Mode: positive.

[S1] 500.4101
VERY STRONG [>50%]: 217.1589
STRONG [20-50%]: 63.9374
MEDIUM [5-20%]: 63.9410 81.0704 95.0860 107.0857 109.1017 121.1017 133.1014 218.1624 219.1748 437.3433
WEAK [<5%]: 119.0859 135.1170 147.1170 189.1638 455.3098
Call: Small ions: 109.1017 C8H13+, 107.0857 C8H11+, 95.0860 C7H11+, 81.0704 C6H9+. Elutes at 550 s.

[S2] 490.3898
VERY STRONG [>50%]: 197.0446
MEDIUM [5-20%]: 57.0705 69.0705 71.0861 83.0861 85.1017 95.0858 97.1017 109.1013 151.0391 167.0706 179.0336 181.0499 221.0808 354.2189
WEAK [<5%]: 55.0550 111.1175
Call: Small ions: 109.1013 C8H13+, 97.1017 C7H13+, 95.0858 C7H11+, 85.1017 C6H13+, 83.0861 C6H11+, 71.0861 C5H11+, 69.0705 C5H9+, 57.0705 C4H9+. Elutes at 550 s.

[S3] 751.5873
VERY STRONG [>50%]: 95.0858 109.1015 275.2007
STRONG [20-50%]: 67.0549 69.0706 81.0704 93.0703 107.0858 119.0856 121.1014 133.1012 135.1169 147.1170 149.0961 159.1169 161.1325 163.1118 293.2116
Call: Small ions: 161.1325 C12H17+, 159.1169 C12H15+, 119.0856 C9H11+, 109.1015 C8H13+, 107.0858 C8H11+, 95.0858 C7H11+, 93.0703 C7H9+, 81.0704 C6H9+, 69.0706 C5H9+, 67.0549 C5H7+. Elutes at 556 s.

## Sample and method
Organism: Euphorbiaceae
MS platform: Q-Exactive Plus
Preparation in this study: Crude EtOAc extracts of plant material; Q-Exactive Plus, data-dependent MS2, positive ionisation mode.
Material: plant crude extract
Method: Q-Exactive Plus, ddMS2, positive mode
Extract: ethyl acetate
Setting: New Caledonia
Project: New Caledonian Euphorbiaceae part1
MassIVE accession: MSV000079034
